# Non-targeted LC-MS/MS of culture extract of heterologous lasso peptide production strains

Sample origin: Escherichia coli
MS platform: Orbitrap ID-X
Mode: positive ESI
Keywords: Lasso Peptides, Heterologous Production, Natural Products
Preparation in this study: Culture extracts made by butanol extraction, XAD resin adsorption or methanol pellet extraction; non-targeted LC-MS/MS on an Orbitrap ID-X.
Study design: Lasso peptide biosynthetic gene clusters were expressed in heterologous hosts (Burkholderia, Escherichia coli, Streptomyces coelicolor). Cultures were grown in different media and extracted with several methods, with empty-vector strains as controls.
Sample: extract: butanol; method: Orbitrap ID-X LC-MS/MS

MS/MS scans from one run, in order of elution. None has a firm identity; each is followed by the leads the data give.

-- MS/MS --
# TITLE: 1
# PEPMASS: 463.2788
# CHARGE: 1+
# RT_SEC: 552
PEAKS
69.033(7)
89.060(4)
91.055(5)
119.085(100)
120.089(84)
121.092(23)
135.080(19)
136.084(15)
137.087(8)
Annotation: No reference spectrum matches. Ranked ion formulas (unconfirmed): C23H40N2NaO6+ 0.24. Fragments with one fitting formula: 135.080 C9H11O+, 119.085 C9H11+, 91.055 C7H7+, 69.033 C4H5O+.

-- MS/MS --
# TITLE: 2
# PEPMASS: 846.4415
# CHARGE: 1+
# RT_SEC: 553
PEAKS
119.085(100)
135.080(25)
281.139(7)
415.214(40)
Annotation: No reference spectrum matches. No formula scored well. Fragments with one fitting formula: 135.080 C9H11O+, 119.085 C9H11+.

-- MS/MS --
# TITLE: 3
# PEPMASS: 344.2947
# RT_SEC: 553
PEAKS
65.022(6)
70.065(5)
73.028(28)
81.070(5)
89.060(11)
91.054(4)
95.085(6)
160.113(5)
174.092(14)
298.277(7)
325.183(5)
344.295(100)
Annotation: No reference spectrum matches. No formula scored well. Fragments with one fitting formula: 95.085 C7H11+, 91.054 C7H7+, 89.060 C4H9O2+, 81.070 C6H9+, 73.028 C3H5O2+, 70.065 C4H8N+. Often a marker: 89.060 (polyethylene glycol unit), 70.065 (proline immonium); isomers are possible.

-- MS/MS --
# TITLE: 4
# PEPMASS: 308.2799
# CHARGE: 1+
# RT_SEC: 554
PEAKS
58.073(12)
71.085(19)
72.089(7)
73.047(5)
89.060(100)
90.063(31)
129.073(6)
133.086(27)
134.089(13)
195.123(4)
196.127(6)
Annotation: Tentatively 2-[2-(2-decoxyethoxy)ethoxy]ethanol, CCCCCCCCCCOCCOCCOCCO or a related isomer (C16H34O4, [M+NH4]+). Class: Organooxygen compounds.
Ranked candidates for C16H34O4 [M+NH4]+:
  2-[2-(2-decoxyethoxy)ethoxy]ethanol, CCCCCCCCCCOCCOCCOCCO: 0.52
  2-[2-[2-(8-methylnonoxy)ethoxy]ethoxy]ethanol, CC(C)CCCCCCCOCCOCCOCCO: 0.03
  none of these: 0.45
Peaks:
  71.085 = C5H11+

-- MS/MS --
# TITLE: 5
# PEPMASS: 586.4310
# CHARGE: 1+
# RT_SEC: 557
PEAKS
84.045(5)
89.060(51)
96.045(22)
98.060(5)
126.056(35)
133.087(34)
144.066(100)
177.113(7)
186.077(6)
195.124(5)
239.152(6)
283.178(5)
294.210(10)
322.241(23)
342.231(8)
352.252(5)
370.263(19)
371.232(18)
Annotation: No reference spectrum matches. No formula scored well. Fragments with one fitting formula: 89.060 C4H9O2+, 84.045 C4H6NO+. Often a marker: 89.060 (polyethylene glycol unit); isomers are possible.

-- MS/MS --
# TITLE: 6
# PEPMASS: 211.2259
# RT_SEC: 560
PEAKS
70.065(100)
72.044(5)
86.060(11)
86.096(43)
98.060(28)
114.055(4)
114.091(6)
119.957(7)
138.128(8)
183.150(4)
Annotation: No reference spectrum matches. No formula scored well.

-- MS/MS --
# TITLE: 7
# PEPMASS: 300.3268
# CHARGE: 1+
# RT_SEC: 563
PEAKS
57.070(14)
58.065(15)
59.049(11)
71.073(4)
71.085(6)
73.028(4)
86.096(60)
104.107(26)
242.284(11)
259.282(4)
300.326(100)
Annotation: Tentatively 2-hydroxypropyl-dimethyl-tetradecylazanium, CCCCCCCCCCCCCC[N+](C)(C)CC(C)O or a related isomer (C19H42NO, [M]+).
Ranked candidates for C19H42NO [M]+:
  2-hydroxypropyl-dimethyl-tetradecylazanium, CCCCCCCCCCCCCC[N+](C)(C)CC(C)O: 0.60
  none of these: 0.40
Peaks:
  300.326 = C19H42NO+ precursor
  242.284 = C16H36N+ loss of C3H6O
  104.107 = C5H14NO+ loss of C14H28
  86.096 = C5H12N+
  71.085 = C5H11+
  59.049 = C3H7O+
  58.065 = C3H8N+
  57.070 = C4H9+

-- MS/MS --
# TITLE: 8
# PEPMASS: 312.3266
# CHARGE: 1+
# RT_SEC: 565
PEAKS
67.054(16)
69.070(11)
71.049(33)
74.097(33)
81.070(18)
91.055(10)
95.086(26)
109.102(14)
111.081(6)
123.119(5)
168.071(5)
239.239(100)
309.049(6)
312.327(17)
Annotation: Composition C20H42NO+; not identified further.
Peaks:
  312.327 = C20H42NO+ precursor
  111.081 = C7H11O+
  109.102 = C8H13+
  95.086 = C7H11+
  81.070 = C6H9+
  74.097 = C4H12N+
  71.049 = C4H7O+
  69.070 = C5H9+
  67.054 = C5H7+

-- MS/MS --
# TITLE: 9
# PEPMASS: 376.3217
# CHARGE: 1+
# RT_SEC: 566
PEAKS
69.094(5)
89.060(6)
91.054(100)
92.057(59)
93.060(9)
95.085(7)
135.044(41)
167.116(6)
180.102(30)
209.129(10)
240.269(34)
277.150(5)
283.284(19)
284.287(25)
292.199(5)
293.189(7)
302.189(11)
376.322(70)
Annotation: C24H42NO2+; most likely C24H42NO2 as [M]+. No structure assigned.
Ranked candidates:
  CCCCCCCCCCCCCC[N+](C)(C)Cc1ccc(C(=O)O)cc1 as [M]+ (in silico): 0.14
  4-[(hexadecylamino)methyl]benzoic acid, CCCCCCCCCCCCCCCCNCc1ccc(C(=O)O)cc1 as [M+H]+: 0.07
  none of these: 0.79
Peaks:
  376.322 = C24H42NO2+ precursor
  240.269 = C16H34N+ loss of C8H8O2
  180.102 = C10H14NO2+ loss of C14H28
  135.044 = C8H7O2+
  95.085 = C7H11+
  91.054 = C7H7+

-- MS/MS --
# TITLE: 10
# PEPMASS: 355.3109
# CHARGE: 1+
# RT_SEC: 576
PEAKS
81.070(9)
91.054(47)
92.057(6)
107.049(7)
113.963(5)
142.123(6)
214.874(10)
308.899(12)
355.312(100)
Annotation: Ion formula probably C24H39N2+.
Ranked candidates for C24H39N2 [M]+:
  1-benzyl-3-hexyl-2-octylimidazol-1-ium, CCCCCCCCc1n(CCCCCC)cc[n+]1Cc1ccccc1: 0.12
  1-benzyl-2-nonyl-3-pentylimidazol-1-ium, CCCCCCCCCc1n(CCCCC)cc[n+]1Cc1ccccc1: 0.05
  1-benzyl-2-hexyl-3-octylimidazol-1-ium, CCCCCCCCn1cc[n+](Cc2ccccc2)c1CCCCCC: 0.04
  1-benzyl-2,3-diheptylimidazol-1-ium, CCCCCCCc1n(CCCCCCC)cc[n+]1Cc1ccccc1: 0.04
  1-benzyl-3-nonyl-2-pentylimidazol-1-ium, CCCCCCCCCn1cc[n+](Cc2ccccc2)c1CCCCC: 0.04
  none of these: 0.71
Peaks:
  355.312 = C24H39N2+ precursor
  91.054 = C7H7+
  81.070 = C6H9+

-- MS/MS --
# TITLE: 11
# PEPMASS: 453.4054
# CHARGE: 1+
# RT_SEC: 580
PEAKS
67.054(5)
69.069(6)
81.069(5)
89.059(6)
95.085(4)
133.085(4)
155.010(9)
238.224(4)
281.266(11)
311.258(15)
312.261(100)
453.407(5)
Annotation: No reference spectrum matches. No formula scored well. Fragments with one fitting formula: 89.059 C4H9O2+, 81.069 C6H9+, 69.069 C5H9+, 67.054 C5H7+.

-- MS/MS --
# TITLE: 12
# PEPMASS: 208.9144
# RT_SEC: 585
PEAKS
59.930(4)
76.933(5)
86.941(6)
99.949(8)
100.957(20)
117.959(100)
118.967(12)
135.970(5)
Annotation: Likely inorganic or metal-containing ion.

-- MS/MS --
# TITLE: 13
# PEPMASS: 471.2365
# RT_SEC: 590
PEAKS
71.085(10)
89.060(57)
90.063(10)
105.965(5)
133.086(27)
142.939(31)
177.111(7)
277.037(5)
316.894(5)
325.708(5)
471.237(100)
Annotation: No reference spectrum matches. No formula scored well. Fragments with one fitting formula: 133.086 C6H13O3+, 89.060 C4H9O2+, 71.085 C5H11+. Often a marker: 133.086 (polyethylene glycol unit), 89.060 (polyethylene glycol unit); isomers are possible.

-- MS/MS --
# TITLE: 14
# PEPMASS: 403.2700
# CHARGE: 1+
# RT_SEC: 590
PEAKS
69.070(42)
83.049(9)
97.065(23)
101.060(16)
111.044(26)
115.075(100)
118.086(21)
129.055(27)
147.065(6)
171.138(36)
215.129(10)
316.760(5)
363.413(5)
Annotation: Ion formula probably C21H39O7+.
Peaks:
  215.129 = C11H19O4+ loss of C10H20O3
  171.138 = C10H19O2+
  147.065 = C6H11O4+
  129.055 = C6H9O3+
  115.075 = C6H11O2+
  111.044 = C6H7O2+
  101.060 = C5H9O2+
  97.065 = C6H9O+
  83.049 = C5H7O+
  69.070 = C5H9+

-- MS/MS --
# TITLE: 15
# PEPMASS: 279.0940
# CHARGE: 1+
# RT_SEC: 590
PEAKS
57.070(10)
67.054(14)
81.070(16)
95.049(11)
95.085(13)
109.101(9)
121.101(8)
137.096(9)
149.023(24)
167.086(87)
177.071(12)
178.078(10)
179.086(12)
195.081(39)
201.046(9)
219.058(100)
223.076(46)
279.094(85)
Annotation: Composition C18H16OP+; not identified further.

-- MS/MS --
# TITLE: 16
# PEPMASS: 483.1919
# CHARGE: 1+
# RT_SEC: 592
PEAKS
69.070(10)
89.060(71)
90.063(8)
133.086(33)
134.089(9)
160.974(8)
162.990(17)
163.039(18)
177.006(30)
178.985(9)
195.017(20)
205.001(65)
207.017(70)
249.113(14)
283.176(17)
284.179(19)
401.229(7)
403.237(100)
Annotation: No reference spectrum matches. No formula scored well. Fragments with one fitting formula: 133.086 C6H13O3+, 89.060 C4H9O2+, 69.070 C5H9+. Often a marker: 133.086 (polyethylene glycol unit), 89.060 (polyethylene glycol unit); isomers are possible.

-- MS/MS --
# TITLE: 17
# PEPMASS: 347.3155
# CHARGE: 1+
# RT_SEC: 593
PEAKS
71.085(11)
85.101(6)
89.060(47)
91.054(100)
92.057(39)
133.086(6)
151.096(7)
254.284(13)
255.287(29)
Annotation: Tentatively 2-[2-(2-tetradecoxyethoxy)ethoxy]ethanol, CCCCCCCCCCCCCCOCCOCCOCCO or a related isomer (C20H42O4, [M+H]+). Class: Organooxygen compounds.
Ranked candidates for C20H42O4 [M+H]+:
  2-[2-(2-tetradecoxyethoxy)ethoxy]ethanol, CCCCCCCCCCCCCCOCCOCCOCCO: 0.37
  none of these: 0.63
Peaks:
  151.096 = C6H15O4+ loss of C14H28
  91.054 = C7H7+
  85.101 = C6H13+
  71.085 = C5H11+

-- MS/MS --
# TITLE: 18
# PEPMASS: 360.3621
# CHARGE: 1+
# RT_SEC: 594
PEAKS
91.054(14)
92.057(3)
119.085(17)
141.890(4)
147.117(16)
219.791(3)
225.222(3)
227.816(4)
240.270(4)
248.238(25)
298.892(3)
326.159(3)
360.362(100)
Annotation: Ion formula probably C25H46N+.
Peaks:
  360.362 = C25H46N+ precursor
  248.238 = C17H30N+ loss of C8H16
  147.117 = C11H15+
  119.085 = C9H11+
  91.054 = C7H7+

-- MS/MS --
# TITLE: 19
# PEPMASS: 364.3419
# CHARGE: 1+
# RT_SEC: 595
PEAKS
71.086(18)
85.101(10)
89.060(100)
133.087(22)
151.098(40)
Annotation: Tentatively 2-[2-(2-tetradecoxyethoxy)ethoxy]ethanol, CCCCCCCCCCCCCCOCCOCCOCCO or a related isomer (C20H42O4, [M+NH4]+).
Ranked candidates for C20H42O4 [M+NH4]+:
  2-[2-(2-tetradecoxyethoxy)ethoxy]ethanol, CCCCCCCCCCCCCCOCCOCCOCCO: 0.48
  none of these: 0.52
Peaks:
  85.101 = C6H13+
  71.086 = C5H11+

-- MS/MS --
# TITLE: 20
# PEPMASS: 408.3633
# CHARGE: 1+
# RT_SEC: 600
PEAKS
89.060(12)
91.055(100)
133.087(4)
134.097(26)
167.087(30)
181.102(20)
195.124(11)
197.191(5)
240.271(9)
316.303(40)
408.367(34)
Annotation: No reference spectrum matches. No formula scored well. Fragments with one fitting formula: 91.055 C7H7+, 89.060 C4H9O2+. Often a marker: 91.055 (benzyl or tropylium); isomers are possible.

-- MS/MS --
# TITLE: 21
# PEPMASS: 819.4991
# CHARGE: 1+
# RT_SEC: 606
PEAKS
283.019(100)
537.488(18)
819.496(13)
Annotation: Tentatively the lipid PI 31:0 (C40H77O13P, [M+Na]+).
Peaks:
  819.496 = C40H77NaO13P+ precursor
  537.488 = C34H65O4+
  283.019 = C6H13NaO9P+

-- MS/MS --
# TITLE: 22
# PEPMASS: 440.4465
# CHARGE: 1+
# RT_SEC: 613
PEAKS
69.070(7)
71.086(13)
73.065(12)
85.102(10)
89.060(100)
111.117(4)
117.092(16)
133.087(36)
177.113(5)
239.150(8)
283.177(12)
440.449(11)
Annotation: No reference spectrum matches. No formula scored well. Fragments with one fitting formula: 89.060 C4H9O2+, 85.102 C6H13+, 73.065 C4H9O+, 71.086 C5H11+, 69.070 C5H9+. Often a marker: 89.060 (polyethylene glycol unit); isomers are possible.

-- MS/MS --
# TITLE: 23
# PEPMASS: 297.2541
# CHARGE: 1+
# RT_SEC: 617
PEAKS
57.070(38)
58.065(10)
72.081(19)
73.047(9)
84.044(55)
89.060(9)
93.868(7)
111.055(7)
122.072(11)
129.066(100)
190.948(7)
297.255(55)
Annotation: Ion formula probably C17H33N2O2+.
Ranked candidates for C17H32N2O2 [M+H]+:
  N-dodecyl-5-oxopyrrolidine-2-carboxamide, CCCCCCCCCCCCNC(=O)C1CCC(=O)N1: 0.20
  none of these: 0.80
Peaks:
  297.255 = C17H33N2O2+ precursor
  129.066 = C5H9N2O2+ loss of C12H24
  122.072 = C8H10O+•
  111.055 = C5H7N2O+ loss of C12H26O
  84.044 = C4H6NO+
  72.081 = C4H10N+
  58.065 = C3H8N+
  57.070 = C4H9+

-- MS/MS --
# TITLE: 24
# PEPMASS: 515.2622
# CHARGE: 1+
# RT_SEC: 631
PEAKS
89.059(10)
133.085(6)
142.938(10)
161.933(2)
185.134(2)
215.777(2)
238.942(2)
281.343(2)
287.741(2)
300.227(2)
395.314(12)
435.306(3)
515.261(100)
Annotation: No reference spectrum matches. No formula scored well. Fragments with one fitting formula: 133.085 C6H13O3+, 89.059 C4H9O2+. Often a marker: 133.085 (polyethylene glycol unit), 89.059 (polyethylene glycol unit); isomers are possible.

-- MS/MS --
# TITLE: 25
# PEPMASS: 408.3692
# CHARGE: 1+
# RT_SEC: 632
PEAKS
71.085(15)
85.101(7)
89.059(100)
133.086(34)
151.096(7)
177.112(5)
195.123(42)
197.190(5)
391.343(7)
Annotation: Tentatively 2-[2-[2-(2-tetradecoxyethoxy)ethoxy]ethoxy]ethanol, CCCCCCCCCCCCCCOCCOCCOCCOCCO or a related isomer (C22H46O5, [M+NH4]+).
Ranked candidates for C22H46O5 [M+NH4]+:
  2-[2-[2-(2-tetradecoxyethoxy)ethoxy]ethoxy]ethanol, CCCCCCCCCCCCCCOCCOCCOCCOCCO: 0.64
  none of these: 0.36
Peaks:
  197.190 = C13H25O+
  195.123 = C8H19O5+
  151.096 = C6H15O4+
  85.101 = C6H13+
  71.085 = C5H11+
